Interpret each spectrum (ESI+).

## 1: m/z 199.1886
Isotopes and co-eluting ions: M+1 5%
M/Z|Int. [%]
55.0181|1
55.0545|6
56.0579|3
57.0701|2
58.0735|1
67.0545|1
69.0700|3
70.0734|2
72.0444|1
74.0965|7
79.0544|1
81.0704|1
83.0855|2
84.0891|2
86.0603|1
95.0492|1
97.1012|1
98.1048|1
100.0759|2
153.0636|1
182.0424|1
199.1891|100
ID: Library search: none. No formula scored well. Fragments with one fitting formula: 74.0965 C4H12N+. tR 8.0 min. Collision energy 57.

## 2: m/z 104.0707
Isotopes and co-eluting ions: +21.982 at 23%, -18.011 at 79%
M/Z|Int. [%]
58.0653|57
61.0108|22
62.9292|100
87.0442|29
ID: Fragments: 87.0442 C4H7O2+, 58.0653 C3H8N+. Ion C4H10NO2+, likely [M+H]+ of C4H9NO2; structure open. Some main peaks are unassigned, so the spectrum may be mixed. tR 8.0 min. Collision energy 57.

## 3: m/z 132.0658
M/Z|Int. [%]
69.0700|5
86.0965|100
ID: Ion formula C5H10NO3+; adduct and structure open. Some main peaks are unassigned, so the spectrum may be mixed. The spectrum may be mixed. tR 8.0 min. Collision energy 57.

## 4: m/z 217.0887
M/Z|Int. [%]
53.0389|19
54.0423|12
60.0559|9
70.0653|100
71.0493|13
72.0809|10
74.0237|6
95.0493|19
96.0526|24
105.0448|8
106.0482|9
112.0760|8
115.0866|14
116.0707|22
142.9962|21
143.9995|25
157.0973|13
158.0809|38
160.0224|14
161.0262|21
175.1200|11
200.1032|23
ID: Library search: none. No formula scored well. Fragments with one fitting formula: 157.0973 C7H13N2O2+, 95.0493 C6H7O+, 71.0493 C4H7O+, 53.0389 C4H5+. The spectrum may be mixed. tR 8.0 min. Collision energy 57.

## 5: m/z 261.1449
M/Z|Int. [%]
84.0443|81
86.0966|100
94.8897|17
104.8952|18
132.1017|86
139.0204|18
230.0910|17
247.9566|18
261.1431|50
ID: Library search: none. Formula candidates: C11H21N2O5+ (57% of fragment height). Top candidate: [M+H]+ of C11H20N2O5. Under C11H21N2O5+: peaks explained: 132.1017 C6H14NO2+, 86.0966 C5H12N+. Neutral losses: C5H7NO3 to 132.1017. tR 8.1 min. Collision energy 57.

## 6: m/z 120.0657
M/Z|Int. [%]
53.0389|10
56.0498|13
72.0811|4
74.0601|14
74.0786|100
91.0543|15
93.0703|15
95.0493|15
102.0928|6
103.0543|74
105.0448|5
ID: Fragment formulas: 74.0601 C3H8NO+, 56.0498 C3H6N+. Ion formula C4H10NO3+; adduct and structure open. Some main peaks are unassigned, so the spectrum may be mixed. The spectrum may be mixed. tR 8.1 min. Collision energy 57.

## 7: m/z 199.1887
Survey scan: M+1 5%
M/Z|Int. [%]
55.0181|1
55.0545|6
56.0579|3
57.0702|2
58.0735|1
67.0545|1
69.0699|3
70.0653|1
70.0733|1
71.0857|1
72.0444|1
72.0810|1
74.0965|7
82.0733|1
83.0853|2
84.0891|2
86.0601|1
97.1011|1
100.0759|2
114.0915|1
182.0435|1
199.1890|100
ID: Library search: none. No formula scored well. Fragments with one fitting formula: 74.0965 C4H12N+. tR 8.1 min. Collision energy 57.

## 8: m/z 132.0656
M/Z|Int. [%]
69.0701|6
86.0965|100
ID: Ion formula C5H10NO3+; adduct and structure open. This scan alone may not settle the call. Some main peaks are unassigned, so the spectrum may be mixed. The spectrum may be mixed. tR 8.1 min. Collision energy 57.

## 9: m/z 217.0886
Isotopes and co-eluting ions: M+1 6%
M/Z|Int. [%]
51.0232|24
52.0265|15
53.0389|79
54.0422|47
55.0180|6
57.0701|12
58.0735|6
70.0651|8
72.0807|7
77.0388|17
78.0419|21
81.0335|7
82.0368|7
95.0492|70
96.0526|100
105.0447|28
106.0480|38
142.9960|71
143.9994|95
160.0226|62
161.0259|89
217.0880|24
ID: Probably not a sample metabolite as such: magnesium adduct ion, MgC4H16N3O4Na+. (p = 0.55). tR 8.1 min. Collision energy 57.

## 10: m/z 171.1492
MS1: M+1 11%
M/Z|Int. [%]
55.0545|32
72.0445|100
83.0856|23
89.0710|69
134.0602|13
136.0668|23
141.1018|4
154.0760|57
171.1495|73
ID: Assigned ions: 89.0710 C3H9N2O+, 83.0856 C6H11+, 72.0445 C3H6NO+, 55.0545 C4H7+. Tentatively 3-Cyclohexyl-1,1-dimethylurea, CN(C)C(=O)NC1CCCCC1 (C9H18N2O, [M+H]+). (p = 0.56). tR 8.1 min. Collision energy 57.
Possible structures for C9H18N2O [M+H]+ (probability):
3-Cyclohexyl-1,1-dimethylurea, CN(C)C(=O)NC1CCCCC1, p=56%
N,N,4,4,6-pentamethyl-5,6-dihydro-1,3-oxazin-2-amine, CC1CC(C)(C)N=C(N(C)C)O1, p=4%
other, p=40%

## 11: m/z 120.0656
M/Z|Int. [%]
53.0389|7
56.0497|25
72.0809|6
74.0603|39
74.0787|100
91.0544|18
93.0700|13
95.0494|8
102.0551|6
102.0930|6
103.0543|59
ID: Peaks explained: 102.0551 C4H8NO2+, 74.0603 C3H8NO+, 56.0497 C3H6N+. Ion formula C4H10NO3+; adduct and structure open. The spectrum may be mixed. tR 8.1 min. Collision energy 57.

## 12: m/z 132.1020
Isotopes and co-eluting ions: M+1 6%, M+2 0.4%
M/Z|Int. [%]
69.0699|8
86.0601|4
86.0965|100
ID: Main product ions: 86.0965 C5H12N+, 69.0699 C5H9+. [M+H]+ of C6H13NO2; a weak lead is Isoleucine, CCC(C)C(N)C(=O)O or something close to it. (p = 0.53). tR 8.1 min. Collision energy 57.
Possible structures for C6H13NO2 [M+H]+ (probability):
Isoleucine, CCC(C)C(N)C(=O)O, p=53%
Leucine, CC(C)CC(N)C(=O)O, p=9%
Norleucine, CCCCC(N)C(=O)O, p=3%
other, p=35%

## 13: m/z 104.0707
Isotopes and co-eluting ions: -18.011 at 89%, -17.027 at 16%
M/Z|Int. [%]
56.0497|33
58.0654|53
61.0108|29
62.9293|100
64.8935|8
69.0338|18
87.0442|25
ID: Fragments: 58.0654 C3H8N+, 56.0497 C3H6N+. Ion C4H10NO2+, likely [M+H]+ of C4H9NO2; structure open. (p = 0.91). tR 8.2 min. Collision energy 57.

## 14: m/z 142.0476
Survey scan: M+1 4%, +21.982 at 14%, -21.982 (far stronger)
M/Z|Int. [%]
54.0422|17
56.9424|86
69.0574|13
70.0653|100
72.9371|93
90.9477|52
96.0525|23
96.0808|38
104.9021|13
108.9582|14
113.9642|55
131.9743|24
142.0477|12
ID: Best ion formula, uncertain: C4H9NNaO3+. Some main peaks are unassigned, so the spectrum may be mixed. tR 8.2 min. Collision energy 57.

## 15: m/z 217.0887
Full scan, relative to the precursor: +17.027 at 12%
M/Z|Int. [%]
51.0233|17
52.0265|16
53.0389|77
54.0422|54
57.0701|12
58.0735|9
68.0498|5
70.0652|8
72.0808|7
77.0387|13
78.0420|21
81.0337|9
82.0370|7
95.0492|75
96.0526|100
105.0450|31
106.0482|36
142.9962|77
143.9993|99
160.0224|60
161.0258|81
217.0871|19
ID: Probably not a sample metabolite as such: magnesium adduct ion, MgC4H16N3O4Na+. (p = 0.55). tR 8.2 min. Collision energy 57.

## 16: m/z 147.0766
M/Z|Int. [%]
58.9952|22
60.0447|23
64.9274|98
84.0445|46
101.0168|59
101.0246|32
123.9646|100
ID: Assigned ions: 84.0445 C4H6NO+, 60.0447 C2H6NO+. Ion C5H11N2O3+, likely [M+H]+ of C5H10N2O3; structure open. Some main peaks are unassigned, so the spectrum may be mixed. The spectrum may be mixed. tR 8.2 min. Collision energy 57.

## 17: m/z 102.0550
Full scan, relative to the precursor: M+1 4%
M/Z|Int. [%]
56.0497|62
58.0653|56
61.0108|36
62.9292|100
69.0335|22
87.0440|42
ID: Main product ions: 58.0653 C3H8N+, 56.0497 C3H6N+. Ion formula C4H8NO2+; adduct and structure open. tR 8.2 min. Collision energy 57.

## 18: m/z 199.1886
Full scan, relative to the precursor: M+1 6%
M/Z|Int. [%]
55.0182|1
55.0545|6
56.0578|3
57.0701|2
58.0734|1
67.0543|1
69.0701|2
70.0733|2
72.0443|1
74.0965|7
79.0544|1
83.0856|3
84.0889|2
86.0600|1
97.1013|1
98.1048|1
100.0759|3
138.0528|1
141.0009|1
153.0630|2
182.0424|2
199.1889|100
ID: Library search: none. No formula scored well. Fragments with one fitting formula: 74.0965 C4H12N+. tR 8.3 min. Collision energy 57.

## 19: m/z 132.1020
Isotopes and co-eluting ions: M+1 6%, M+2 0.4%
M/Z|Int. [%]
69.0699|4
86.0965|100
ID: Ion C6H14NO2+, likely [M+H]+ of C6H13NO2; structure open. Likely class: Carboxylic acids and derivatives. (p = 0.88). tR 8.3 min. Collision energy 57.
Possible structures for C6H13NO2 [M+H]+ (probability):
Norleucine, CCCCC(N)C(=O)O, p=30%
Leucine, CC(C)CC(N)C(=O)O, p=17%
Isoleucine, CCC(C)C(N)C(=O)O, p=4%
other, p=49%

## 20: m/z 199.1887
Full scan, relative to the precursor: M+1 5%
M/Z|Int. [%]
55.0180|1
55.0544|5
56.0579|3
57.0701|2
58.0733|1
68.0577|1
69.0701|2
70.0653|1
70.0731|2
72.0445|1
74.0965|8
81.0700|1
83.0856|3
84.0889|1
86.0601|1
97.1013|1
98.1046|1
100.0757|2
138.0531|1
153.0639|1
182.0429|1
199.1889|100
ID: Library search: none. No formula scored well. Fragments with one fitting formula: 74.0965 C4H12N+. tR 8.3 min. Collision energy 57.

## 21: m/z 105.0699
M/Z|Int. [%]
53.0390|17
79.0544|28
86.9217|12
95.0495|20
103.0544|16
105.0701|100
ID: Peaks explained: 79.0544 C6H7+, 53.0390 C4H5+. Ion formula C8H9+; adduct and structure open. The spectrum may be mixed. tR 8.4 min. Collision energy 57.

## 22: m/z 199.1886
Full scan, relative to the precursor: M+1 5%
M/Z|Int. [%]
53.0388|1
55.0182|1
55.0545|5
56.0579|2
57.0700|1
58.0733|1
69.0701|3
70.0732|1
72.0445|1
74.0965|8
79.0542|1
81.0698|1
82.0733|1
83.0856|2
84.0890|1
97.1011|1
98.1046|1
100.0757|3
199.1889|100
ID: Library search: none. No formula scored well. Fragments with one fitting formula: 74.0965 C4H12N+. tR 8.4 min. Collision energy 57.

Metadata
Organism listed for the study: Eggerthella lenta
Mass spectrometer: Thermo Q Exactive HF hybrid Orbitrap
Sample metadata: chromatography: HILIC; ACQUITY UPLC BEH Amide (150 x 2.1mm,1.7um); material: Bacterial culture supernatant
Title: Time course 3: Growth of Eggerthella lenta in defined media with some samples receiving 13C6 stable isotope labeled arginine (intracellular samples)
